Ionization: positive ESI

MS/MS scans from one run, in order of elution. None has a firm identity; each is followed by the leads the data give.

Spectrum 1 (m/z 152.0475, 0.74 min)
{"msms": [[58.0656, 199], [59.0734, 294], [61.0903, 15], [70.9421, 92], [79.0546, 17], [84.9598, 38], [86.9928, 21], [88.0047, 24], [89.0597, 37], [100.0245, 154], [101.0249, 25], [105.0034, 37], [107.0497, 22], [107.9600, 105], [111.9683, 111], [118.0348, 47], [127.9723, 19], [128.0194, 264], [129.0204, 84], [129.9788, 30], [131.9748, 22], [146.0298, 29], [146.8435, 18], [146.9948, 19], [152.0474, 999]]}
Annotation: Best ion formula, uncertain: C6H11KNO+. This ion alone may not settle the call.

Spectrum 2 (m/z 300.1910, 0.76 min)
{"msms": [[67.0635, 21], [68.8978, 20], [70.0654, 706, "C4H8N+"], [72.0811, 50, "C4H10N+"], [84.0808, 36], [86.0966, 234, "C5H12N+"], [89.0599, 53], [110.0711, 23], [116.0705, 44, "C5H10NO2+ (C9H16N2O2 lost)"], [129.1027, 31], [183.1497, 117, "C10H19N2O+ (C4H7NO3 lost)"], [187.1077, 999, "C8H15N2O3+ (C6H11NO lost)"], [188.1111, 28], [211.1426, 80], [300.1914, 110, "C14H26N3O4+ (precursor)"]]}
Annotation: Ion C14H26N3O4+, likely [M+H]+ of C14H25N3O4; structure open. Class: Carboxylic acids and derivatives. Confidence 1.00.
Ranked candidates for C14H25N3O4 [M+H]+: Ile-Pro-Ala, CCC(C)C(N)C(=O)N1CCCC1C(=O)NC(C)C(=O)O 0.16 | Leu-Pro-Ala, CC(C)CC(N)C(=O)N1CCCC1C(=O)NC(C)C(=O)O 0.11 | not listed 0.73

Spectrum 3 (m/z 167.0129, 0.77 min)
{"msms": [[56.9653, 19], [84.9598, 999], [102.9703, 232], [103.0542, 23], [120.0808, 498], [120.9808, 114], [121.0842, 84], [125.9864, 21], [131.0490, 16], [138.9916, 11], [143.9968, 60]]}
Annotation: Reads as calcium adduct ion (CaC5H7N2O2+). Confidence 0.86.

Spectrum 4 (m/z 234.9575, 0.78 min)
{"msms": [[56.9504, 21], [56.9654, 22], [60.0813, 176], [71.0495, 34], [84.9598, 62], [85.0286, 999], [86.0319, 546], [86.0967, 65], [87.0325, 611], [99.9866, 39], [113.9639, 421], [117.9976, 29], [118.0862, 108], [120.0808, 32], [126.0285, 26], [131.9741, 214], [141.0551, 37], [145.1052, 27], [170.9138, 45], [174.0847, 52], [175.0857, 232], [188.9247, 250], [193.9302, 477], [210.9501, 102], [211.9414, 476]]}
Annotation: Likely inorganic or metal-containing ion. A better scan would help confirm this. Confidence 0.78.

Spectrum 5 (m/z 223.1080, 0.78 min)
{"msms": [[70.0655, 12], [84.0812, 15], [91.0542, 11], [113.9638, 15], [114.9485, 15], [119.0489, 17], [120.0809, 999, "C8H10N+ (C3H5NO3 lost)"], [121.0840, 20], [132.9594, 17], [137.9646, 18], [141.9587, 15], [149.0596, 13], [154.9417, 23], [155.9748, 169], [156.9828, 49], [159.9692, 18], [166.0865, 543, "C9H12NO2+ (C2H3NO lost)"], [167.0895, 14], [172.9526, 125], [176.9813, 19], [177.1025, 176, "C10H13N2O+ (CH2O2 lost)"], [177.9569, 92], [178.1225, 18], [185.0545, 10], [190.9633, 86], [199.9942, 17], [200.9725, 92], [223.1103, 17, "C11H15N2O3+ (precursor)"]]}
Annotation: Likely Glycyl-phenylalanine, NCC(=O)NC(Cc1ccccc1)C(=O)O or a close isomer (C11H14N2O3, [M+H]+). Class: Carboxylic acids and derivatives. Confidence 0.87.
Ranked candidates for C11H14N2O3 [M+H]+: Glycyl-phenylalanine, NCC(=O)NC(Cc1ccccc1)C(=O)O 0.87 | not listed 0.13

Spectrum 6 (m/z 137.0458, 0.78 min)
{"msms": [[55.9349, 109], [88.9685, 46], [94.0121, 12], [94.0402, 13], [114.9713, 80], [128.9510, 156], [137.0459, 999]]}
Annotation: Best ion formula, uncertain: C5H5N4O+. A better scan would help confirm this.

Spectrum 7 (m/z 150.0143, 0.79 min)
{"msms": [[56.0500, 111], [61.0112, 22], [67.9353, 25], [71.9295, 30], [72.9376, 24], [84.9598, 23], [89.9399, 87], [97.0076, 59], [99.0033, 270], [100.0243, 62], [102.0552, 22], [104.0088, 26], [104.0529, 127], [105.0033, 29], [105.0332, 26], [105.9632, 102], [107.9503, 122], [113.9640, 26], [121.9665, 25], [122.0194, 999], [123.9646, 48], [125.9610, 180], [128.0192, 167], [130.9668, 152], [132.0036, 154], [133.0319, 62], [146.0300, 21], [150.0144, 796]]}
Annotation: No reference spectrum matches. No formula scored well. Losses from the precursor: H2O to 132.0036, CO to 122.0194.

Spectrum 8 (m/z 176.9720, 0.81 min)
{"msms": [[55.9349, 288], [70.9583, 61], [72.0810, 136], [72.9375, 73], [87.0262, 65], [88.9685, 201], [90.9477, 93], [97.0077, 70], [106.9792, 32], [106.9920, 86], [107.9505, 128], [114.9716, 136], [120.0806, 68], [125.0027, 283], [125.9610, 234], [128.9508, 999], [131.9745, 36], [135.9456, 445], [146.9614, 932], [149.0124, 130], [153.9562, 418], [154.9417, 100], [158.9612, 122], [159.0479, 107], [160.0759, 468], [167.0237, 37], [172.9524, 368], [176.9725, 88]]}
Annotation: Likely inorganic or metal-containing ion. Confidence 0.80.

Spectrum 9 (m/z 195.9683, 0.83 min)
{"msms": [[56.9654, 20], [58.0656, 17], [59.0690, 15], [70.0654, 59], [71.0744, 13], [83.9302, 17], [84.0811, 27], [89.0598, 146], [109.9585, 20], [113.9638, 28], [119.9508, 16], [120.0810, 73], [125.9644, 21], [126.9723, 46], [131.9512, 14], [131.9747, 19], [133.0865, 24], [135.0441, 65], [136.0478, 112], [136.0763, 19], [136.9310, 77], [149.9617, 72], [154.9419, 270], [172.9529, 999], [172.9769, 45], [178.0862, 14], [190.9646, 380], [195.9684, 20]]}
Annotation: Likely inorganic or metal-containing ion. Confidence 0.80.

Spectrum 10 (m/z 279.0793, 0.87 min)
{"msms": [[58.0228, 12], [70.0655, 83, "C4H8N+"], [81.9986, 13], [84.0445, 23], [84.0808, 56, "C5H10N+ (C8H5NO3S lost)"], [86.0059, 160, "C3H4NS+ (C10H11NO3 lost)"], [86.0966, 55], [100.0217, 58, "C4H6NS+ (C9H9NO3 lost)"], [129.1025, 20], [132.0115, 770, "C4H6NO2S+ (C9H9NO lost)"], [134.0602, 141, "C8H8NO+ (C5H7NO2S lost)"], [146.0275, 68, "C5H8NO2S+ (C8H7NO lost)"], [146.0605, 24], [148.0759, 999, "C9H10NO+ (C4H5NO2S lost)"], [149.0238, 26], [149.0797, 32], [160.0757, 35], [174.0794, 34], [190.0323, 265, "C10H8NOS+ (C3H7NO2 lost)"], [191.0359, 16], [192.0476, 112, "C10H10NOS+ (C3H5NO2 lost)"], [200.9194, 17], [204.0439, 57], [256.9099, 14]]}
Annotation: Tentatively O=C(O)C1CSC(Cc2c[nH]c3ccc(O)cc23)N1 (C13H14N2O3S, [M+H]+). Class: Carboxylic acids and derivatives. Confidence 0.70.
Ranked candidates for C13H14N2O3S [M+H]+: O=C(O)C1CSC(Cc2c[nH]c3ccc(O)cc23)N1 0.70 | not listed 0.30

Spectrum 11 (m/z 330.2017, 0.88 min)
{"msms": [[70.0654, 999, "C4H8N+"], [72.0809, 85, "C4H10N+"], [84.0807, 69, "C5H10N+"], [86.0964, 525, "C5H12N+"], [120.0804, 72, "C8H10N+"], [124.8845, 56], [183.1487, 75, "C10H19N2O+ (C5H9NO4 lost)"], [217.1188, 932, "C9H17N2O4+ (C6H11NO lost)"], [230.2785, 56], [261.0550, 130], [330.1997, 64, "C15H28N3O5+ (precursor)"]]}
Annotation: Tentatively Ile-Pro-Thr, CCC(C)C(N)C(=O)N1CCCC1C(=O)NC(C(=O)O)C(C)O or a related isomer (C15H27N3O5, [M+H]+). Class: Carboxylic acids and derivatives. Confidence 0.60.
Ranked candidates for C15H27N3O5 [M+H]+: Ile-Pro-Thr, CCC(C)C(N)C(=O)N1CCCC1C(=O)NC(C(=O)O)C(C)O 0.60 | Leu-Pro-Thr, CC(C)CC(N)C(=O)N1CCCC1C(=O)NC(C(=O)O)C(C)O 0.12 | not listed 0.28

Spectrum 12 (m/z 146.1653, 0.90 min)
{"msms": [[58.0656, 56, "C3H8N+ (C4H12N2 lost)"], [64.9277, 55], [69.0703, 33], [72.0811, 999, "C4H10N+ (C3H10N2 lost)"], [73.0845, 21], [75.0920, 82, "C3H11N2+ (C4H9N lost)"], [84.0446, 13], [84.0808, 59], [84.9599, 35], [86.0966, 921, "C5H12N+ (C2H8N2 lost)"], [86.9559, 36], [86.9643, 22], [87.0442, 27], [87.1001, 41], [97.0080, 11], [99.0442, 12], [100.0216, 33], [100.1122, 34], [105.9544, 13], [112.1122, 296], [118.0652, 315], [118.9676, 12], [122.0193, 123], [123.0230, 24], [123.9645, 322], [124.0151, 95], [129.1386, 146, "C7H17N2+ (NH3 lost)"], [146.1653, 127, "C7H20N3+ (precursor)"]]}
Annotation: [M+H]+ of C7H19N3, probably spermidine, NCCCCNCCCN. Class: Organonitrogen compounds. Confidence 0.77.
Ranked candidates for C7H19N3 [M+H]+: spermidine, NCCCCNCCCN 0.77 | not listed 0.23

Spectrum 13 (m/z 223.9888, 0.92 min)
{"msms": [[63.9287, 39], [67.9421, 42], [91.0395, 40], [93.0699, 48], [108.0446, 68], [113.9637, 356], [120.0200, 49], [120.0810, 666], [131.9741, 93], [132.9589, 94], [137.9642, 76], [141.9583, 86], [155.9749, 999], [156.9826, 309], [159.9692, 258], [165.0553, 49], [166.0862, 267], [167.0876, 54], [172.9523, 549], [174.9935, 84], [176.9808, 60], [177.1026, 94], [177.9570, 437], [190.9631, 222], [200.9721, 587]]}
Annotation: Likely inorganic or metal-containing ion. Confidence 0.80.

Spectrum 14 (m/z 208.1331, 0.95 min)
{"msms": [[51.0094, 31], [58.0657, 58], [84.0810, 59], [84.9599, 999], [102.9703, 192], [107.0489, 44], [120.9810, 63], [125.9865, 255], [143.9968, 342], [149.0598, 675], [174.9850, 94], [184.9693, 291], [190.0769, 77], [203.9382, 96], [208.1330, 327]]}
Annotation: Best ion formula, uncertain: C12H18NO2+. Much of the strong signal is not assigned to this ion.

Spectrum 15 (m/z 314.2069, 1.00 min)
{"msms": [[70.0655, 250, "C4H8N+"], [72.0810, 54, "C4H10N+"], [84.0810, 145, "C5H10N+"], [84.9599, 83], [86.0965, 100, "C5H12N+"], [110.0715, 63, "C5H8N3+"], [129.1017, 60, "C6H13N2O+ (C9H15NO3 lost)"], [130.0866, 60, "C6H12NO2+ (C9H16N2O2 lost)"], [149.0604, 261, "C9H9O2+ (C6H19N3O2 lost)"], [157.0985, 66], [195.2307, 58], [268.0961, 87], [269.1856, 276, "C14H25N2O3+ (CH3NO lost)"], [286.1062, 80], [314.2076, 999, "C15H28N3O4+ (precursor)"]]}
Annotation: Ion C15H28N3O4+, likely [M+H]+ of C15H27N3O4; structure open. A better scan would help confirm this. Confidence 0.81.

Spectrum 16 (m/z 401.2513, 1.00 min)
{"msms": [[60.0561, 54], [70.0655, 581, "C4H8N+"], [84.0810, 65, "C5H10N+"], [86.0966, 999, "C5H12N+"], [116.0708, 120, "C5H10NO2+"], [127.0870, 98, "C6H11N2O+"], [155.0814, 67, "C7H11N2O2+"], [156.1145, 88], [158.0922, 136, "C6H12N3O2+"], [175.1194, 329, "C6H15N4O2+"], [185.0923, 55, "C8H13N2O3+"], [232.9295, 75], [250.9390, 123], [271.1753, 81], [318.0604, 77], [401.2517, 856, "C17H33N6O5+ (precursor)"]]}
Annotation: Best ion formula, uncertain: C17H33N6O5+. Confidence 0.57.

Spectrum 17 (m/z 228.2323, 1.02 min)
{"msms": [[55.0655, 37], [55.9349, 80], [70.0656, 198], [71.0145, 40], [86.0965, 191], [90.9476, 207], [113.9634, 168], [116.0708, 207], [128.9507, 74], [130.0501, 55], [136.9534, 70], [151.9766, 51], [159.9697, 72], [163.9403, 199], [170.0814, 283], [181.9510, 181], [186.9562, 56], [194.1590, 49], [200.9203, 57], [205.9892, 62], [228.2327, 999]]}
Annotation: Best ion formula, uncertain: C14H30NO+. A better scan would help confirm this.

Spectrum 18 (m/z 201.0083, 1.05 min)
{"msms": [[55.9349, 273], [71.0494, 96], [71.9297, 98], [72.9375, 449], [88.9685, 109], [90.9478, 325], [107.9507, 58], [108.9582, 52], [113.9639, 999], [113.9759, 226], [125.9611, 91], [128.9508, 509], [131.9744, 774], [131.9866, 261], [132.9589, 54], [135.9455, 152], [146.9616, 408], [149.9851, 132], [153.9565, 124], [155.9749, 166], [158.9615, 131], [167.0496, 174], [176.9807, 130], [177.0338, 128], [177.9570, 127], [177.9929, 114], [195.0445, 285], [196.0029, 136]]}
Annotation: Likely inorganic or metal-containing ion. Confidence 0.80.

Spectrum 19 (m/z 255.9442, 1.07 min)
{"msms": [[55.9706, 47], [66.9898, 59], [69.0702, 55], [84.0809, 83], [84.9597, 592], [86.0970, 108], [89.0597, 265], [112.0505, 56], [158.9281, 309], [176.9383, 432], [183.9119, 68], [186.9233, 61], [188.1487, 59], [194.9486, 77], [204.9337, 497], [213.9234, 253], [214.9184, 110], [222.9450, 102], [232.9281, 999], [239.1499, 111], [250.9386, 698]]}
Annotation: Likely inorganic or metal-containing ion. Confidence 0.80.
